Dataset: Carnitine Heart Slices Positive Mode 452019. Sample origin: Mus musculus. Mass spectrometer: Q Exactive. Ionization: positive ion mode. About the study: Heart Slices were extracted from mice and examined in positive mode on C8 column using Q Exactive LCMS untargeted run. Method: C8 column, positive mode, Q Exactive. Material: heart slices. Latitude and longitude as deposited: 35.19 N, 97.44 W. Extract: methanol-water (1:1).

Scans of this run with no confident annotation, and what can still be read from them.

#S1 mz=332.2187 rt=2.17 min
55.0550 14 C4H7+
56.0502 13 C3H6N+
67.0549 18 C5H7+
69.0705 21 C5H9+
70.0658 28 C4H8N+
72.0814 82 C4H10N+
74.0606 37 C3H8NO+
79.0548 21 C6H7+
81.0340 16 C5H5O+
81.0703 14 C6H9+
84.0449 24 C4H6NO+
84.0813 37 C5H10N+
86.0969 56 C5H12N+
91.0547 17 C7H7+
93.0703 13 C7H9+
95.0496 15 C6H7O+
104.1073 40 C5H14NO+
105.0701 12 C8H9+
126.0220 41
128.1071 17 C7H14NO+
130.0501 14 C5H8NO3+
132.0767 16 C4H10N3O2+
137.0458 100 C4H9O5+
137.0962 13 C9H13O+
173.1284 27 C8H17N2O2+
184.0733 28
201.1231 38 C9H17N2O3+
233.1492 20 C10H21N2O4+
Tentative composition C15H30N3O5+. This scan alone may not settle the call.
Ranked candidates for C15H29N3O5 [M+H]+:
Ile-Thr-Val, CCC(C)C(N)C(=O)NC(C(=O)NC(C(=O)O)C(C)C)C(C)O: 26%
Leu-Thr-Val, CC(C)CC(N)C(=O)NC(C(=O)NC(C(=O)O)C(C)C)C(C)O: 5%
not listed: 69%

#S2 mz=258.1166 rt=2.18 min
55.0186 4 C3H3O+
60.0815 6 C3H10N+
67.0549 6 C5H7+
69.0704 6 C5H9+
70.0657 6 C4H8N+
79.0547 6 C6H7+
81.0340 4 C5H5O+
81.0703 6 C6H9+
84.0813 7 C5H10N+
85.0289 65 C4H5O2+
86.0969 7 C5H12N+
91.0545 5 C7H7+
92.0498 5 C6H6N+
93.0577 7 C6H7N+•
93.0702 4 C7H9+
97.0651 5 C6H9O+
104.1073 12 C5H14NO+
105.0701 4 C8H9+
106.0654 15 C7H8N+
121.0887 9 C8H11N+•
134.0965 4 C9H12N+
137.0457 4
144.0655 4 C6H10NO3+
149.1198 5
150.1276 4 C10H16N+
176.1430 7 C12H18N+
199.0960 6
258.1153 100 C12H20NO3S+ (precursor)
Tentative composition C12H20NO3S+. This ion alone may not settle the call.

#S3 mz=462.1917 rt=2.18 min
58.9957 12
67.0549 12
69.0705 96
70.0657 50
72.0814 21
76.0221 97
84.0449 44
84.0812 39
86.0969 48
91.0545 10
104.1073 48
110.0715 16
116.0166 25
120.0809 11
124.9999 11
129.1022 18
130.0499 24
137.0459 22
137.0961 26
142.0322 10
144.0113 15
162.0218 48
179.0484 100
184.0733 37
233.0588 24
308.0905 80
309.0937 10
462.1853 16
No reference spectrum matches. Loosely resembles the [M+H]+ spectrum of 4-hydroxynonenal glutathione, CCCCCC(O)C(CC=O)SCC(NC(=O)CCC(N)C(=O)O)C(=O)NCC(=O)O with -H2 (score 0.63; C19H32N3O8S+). Tentative formulas, best first: C19H32N3O8S+ (score 0.10, explains 96%). By mass alone: 130.0499 C5H8NO3+, 120.0809 C8H10N+, 110.0715 C5H8N3+, 104.1073 C5H14NO+, 91.0545 C7H7+, 86.0969 C5H12N+, 84.0812 C5H10N+, 84.0449 C4H6NO+, 72.0814 C4H10N+, 70.0657 C4H8N+, 69.0705 C5H9+, 67.0549 C5H7+.

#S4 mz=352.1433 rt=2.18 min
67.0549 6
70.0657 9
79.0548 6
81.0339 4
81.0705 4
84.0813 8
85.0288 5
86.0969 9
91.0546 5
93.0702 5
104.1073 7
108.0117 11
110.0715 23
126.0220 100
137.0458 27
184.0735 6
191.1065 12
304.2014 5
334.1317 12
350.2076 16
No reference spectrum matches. Tentative formulas, best first: C15H22N5O3S+ (score 0.12, explains 82%). By mass alone: 110.0715 C5H8N3+, 104.1073 C5H14NO+, 91.0546 C7H7+, 86.0969 C5H12N+, 84.0813 C5H10N+, 79.0548 C6H7+, 70.0657 C4H8N+, 67.0549 C5H7+.

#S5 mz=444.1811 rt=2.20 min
56.0502 11 C3H6N+
58.9958 14 C2H3S+
67.0549 10 C5H7+
69.0705 93 C5H9+
70.0657 83 C4H8N+
72.0814 36 C4H10N+
74.0607 12 C3H8NO+
76.0221 100 C2H6NS+
79.0548 10 C6H7+
84.0449 44 C4H6NO+
84.0813 41 C5H10N+
86.0969 59 C5H12N+
91.0546 11 C7H7+
104.1073 25 C5H14NO+
110.0717 20 C5H8N3+
116.0167 26 C4H6NOS+
120.0810 12 C8H10N+
129.1023 19 C6H13N2O+
130.0500 26 C5H8NO3+
137.0459 27
137.0960 19 C9H13O+
142.0323 11 C6H8NOS+
144.0113 14 C5H6NO2S+
162.0219 45 C5H8NO3S+
179.0485 91 C5H11N2O3S+
184.0730 16
233.0588 20
308.0909 53 C10H18N3O6S+
Likely formula C19H29N3O7S ([M+H]+, ion C19H30N3O7S+).
Ranked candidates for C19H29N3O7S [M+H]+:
CCCCC=CC=CC(=O)NC(CCC(=O)NC(CS)C(=O)NCC(=O)O)C(=O)O (in silico): 20%
not listed: 80%

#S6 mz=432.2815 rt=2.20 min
56.0502 14
60.0451 10
67.0549 10 C5H7+
70.0658 100
72.0814 35
74.0606 32
79.0548 15 C6H7+
81.0340 15 C5H5O+
84.0449 25
84.0813 66
86.0969 84
89.0602 92 C4H9O2+
91.0546 12 C7H7+
104.1073 39
107.0495 9 C7H7O+
110.0715 28
120.0812 16
129.1024 35
130.0502 11
132.1019 12
133.0860 55 C6H13O3+
136.0619 11
136.0759 9
137.0458 68
177.1122 19 C8H17O4+
184.0734 29
318.1655 11
415.2541 29 C18H39O10+
Tentative composition C18H42NO10+. This scan alone may not settle the call.

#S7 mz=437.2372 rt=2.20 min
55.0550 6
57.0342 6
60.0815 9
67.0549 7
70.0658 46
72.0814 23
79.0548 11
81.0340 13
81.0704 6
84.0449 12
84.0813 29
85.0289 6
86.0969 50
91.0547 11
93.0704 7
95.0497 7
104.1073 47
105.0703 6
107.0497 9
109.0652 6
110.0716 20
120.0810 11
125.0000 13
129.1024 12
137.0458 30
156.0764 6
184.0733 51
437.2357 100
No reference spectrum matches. No confident formula. By mass alone: 156.0764 C6H10N3O2+, 120.0810 C8H10N+, 110.0716 C5H8N3+, 109.0652 C7H9O+, 107.0497 C7H7O+, 105.0703 C8H9+, 104.1073 C5H14NO+, 95.0497 C6H7O+, 93.0704 C7H9+, 91.0547 C7H7+, 86.0969 C5H12N+, 85.0289 C4H5O2+, 84.0813 C5H10N+, 84.0449 C4H6NO+, 81.0704 C6H9+, 81.0340 C5H5O+, 79.0548 C6H7+, 72.0814 C4H10N+, 70.0658 C4H8N+, 67.0549 C5H7+, 60.0815 C3H10N+, 57.0342 C3H5O+, 55.0550 C4H7+.

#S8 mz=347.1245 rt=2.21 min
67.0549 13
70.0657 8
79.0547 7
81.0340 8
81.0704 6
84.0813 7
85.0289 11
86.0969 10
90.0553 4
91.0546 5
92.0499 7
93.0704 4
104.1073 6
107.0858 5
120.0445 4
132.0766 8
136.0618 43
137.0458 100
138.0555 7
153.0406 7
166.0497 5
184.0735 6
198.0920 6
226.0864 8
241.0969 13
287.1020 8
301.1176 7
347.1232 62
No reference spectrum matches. No confident formula. By mass alone: 138.0555 C7H8NO2+, 104.1073 C5H14NO+, 92.0499 C6H6N+, 91.0546 C7H7+, 86.0969 C5H12N+, 85.0289 C4H5O2+, 84.0813 C5H10N+, 81.0704 C6H9+, 81.0340 C5H5O+, 79.0547 C6H7+, 70.0657 C4H8N+, 67.0549 C5H7+.

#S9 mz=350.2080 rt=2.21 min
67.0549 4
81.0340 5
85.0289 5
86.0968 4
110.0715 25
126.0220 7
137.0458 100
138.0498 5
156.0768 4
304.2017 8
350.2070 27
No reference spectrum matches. No confident formula. By mass alone: 110.0715 C5H8N3+, 85.0289 C4H5O2+.

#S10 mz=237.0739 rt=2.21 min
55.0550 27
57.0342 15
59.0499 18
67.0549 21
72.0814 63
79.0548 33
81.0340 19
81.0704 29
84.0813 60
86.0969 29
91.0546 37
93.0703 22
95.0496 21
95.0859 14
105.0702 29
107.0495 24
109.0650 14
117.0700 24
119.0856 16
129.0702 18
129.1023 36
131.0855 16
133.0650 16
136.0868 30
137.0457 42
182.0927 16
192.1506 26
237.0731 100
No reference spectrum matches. Tentative formulas, best first: C6H14N4O4P+ (score 0.12, explains 90%). By mass alone: 131.0855 C10H11+, 119.0856 C9H11+, 117.0700 C9H9+, 107.0495 C7H7O+, 105.0702 C8H9+, 95.0859 C7H11+, 95.0496 C6H7O+, 93.0703 C7H9+, 91.0546 C7H7+, 86.0969 C5H12N+, 84.0813 C5H10N+, 81.0704 C6H9+, 81.0340 C5H5O+, 79.0548 C6H7+, 72.0814 C4H10N+, 67.0549 C5H7+, 59.0499 C3H7O+, 57.0342 C3H5O+, 55.0550 C4H7+.

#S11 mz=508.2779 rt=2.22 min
70.0657 21 C4H8N+
72.0814 8 C4H10N+
74.0606 7 C3H8NO+
84.0449 11 C4H6NO+
84.0813 15 C5H10N+
86.0969 23 C5H12N+
104.1073 12 C5H14NO+
110.0715 8 C5H8N3+
120.0809 100 C8H10N+
121.0843 8
124.9998 4
129.1023 8 C6H13N2O+
137.0459 6 C5H5N4O+
165.1022 17 C9H13N2O+
184.0733 15
215.1392 4 C10H19N2O3+
233.1494 4 C10H21N2O4+
259.1071 5
276.1338 24 C14H18N3O3+
377.1819 4 C18H25N4O5+
Likely formula C24H37N5O7 ([M+H]+, ion C24H38N5O7+).
Ranked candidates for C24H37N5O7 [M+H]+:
CC(C)CC(NC(=O)C(NC(=O)C(CCC(N)=O)NC(=O)C(N)Cc1ccccc1)C(C)O)C(=O)O (in silico): 7%
CCC(C)C(NC(=O)C(NC(=O)C(CCC(N)=O)NC(=O)C(N)Cc1ccccc1)C(C)O)C(=O)O (in silico): 3%
not listed: 90%

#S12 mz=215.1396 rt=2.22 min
55.0186 24 C3H3O+
55.0550 30 C4H7+
56.0502 55 C3H6N+
61.0403 24
67.0549 74 C5H7+
69.0705 66 C5H9+
70.0657 35 C4H8N+
72.0814 27 C4H10N+
79.0548 46 C6H7+
81.0704 67 C6H9+
84.0448 25 C4H6NO+
85.0289 56 C4H5O2+
91.0547 53 C7H7+
93.0703 59 C7H9+
95.0859 63 C7H11+
102.0553 34 C4H8NO2+
105.0702 55 C8H9+
109.0651 54 C7H9O+
109.1014 36 C8H13+
133.0649 27 C9H9O+
137.0598 73 C8H9O2+
137.0960 38 C9H13O+
151.0753 60 C9H11O2+
154.1226 100 C9H16NO+
168.1382 66
172.1331 39 C9H18NO2+
197.1290 28 C10H17N2O2+
215.1396 88 C10H19N2O3+ (precursor)
Tentative composition C10H19N2O3+.

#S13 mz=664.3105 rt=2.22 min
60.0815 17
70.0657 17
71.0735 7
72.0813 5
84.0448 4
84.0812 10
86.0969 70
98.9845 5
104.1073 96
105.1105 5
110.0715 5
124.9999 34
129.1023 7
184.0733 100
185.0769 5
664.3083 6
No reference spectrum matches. No confident formula. By mass alone: 104.1073 C5H14NO+, 86.0969 C5H12N+, 84.0812 C5H10N+, 72.0813 C4H10N+, 70.0657 C4H8N+, 60.0815 C3H10N+.

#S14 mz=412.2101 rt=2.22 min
60.0815 14 C3H10N+
67.0549 9 C5H7+
70.0657 20 C4H8N+
71.0735 4
72.0814 4 C4H10N+
74.0606 17 C3H8NO+
84.0448 4 C4H6NO+
84.0812 8 C5H10N+
86.0969 61 C5H12N+
104.1073 100 C5H14NO+
105.1106 5
109.1014 6 C8H13+
110.0714 5
124.9999 26 C2H6O4P+
137.0458 6 C4H9O5+
184.0733 98
185.0768 6
282.1444 6
369.2125 14
394.1973 5
412.2081 37 C17H35NO8P+ (precursor)
Tentatively the lipid LPC 9:1;O (C17H34NO8P, [M+H]+).

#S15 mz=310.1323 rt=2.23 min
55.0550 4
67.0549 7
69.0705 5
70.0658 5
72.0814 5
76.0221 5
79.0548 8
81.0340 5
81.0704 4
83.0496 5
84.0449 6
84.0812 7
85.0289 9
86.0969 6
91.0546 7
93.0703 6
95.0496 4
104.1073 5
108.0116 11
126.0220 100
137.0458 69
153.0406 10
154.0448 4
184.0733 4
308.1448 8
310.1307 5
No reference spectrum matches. No confident formula. By mass alone: 104.1073 C5H14NO+, 93.0703 C7H9+, 91.0546 C7H7+, 86.0969 C5H12N+, 85.0289 C4H5O2+, 84.0812 C5H10N+, 84.0449 C4H6NO+, 83.0496 C5H7O+, 79.0548 C6H7+, 70.0658 C4H8N+, 69.0705 C5H9+, 67.0549 C5H7+.
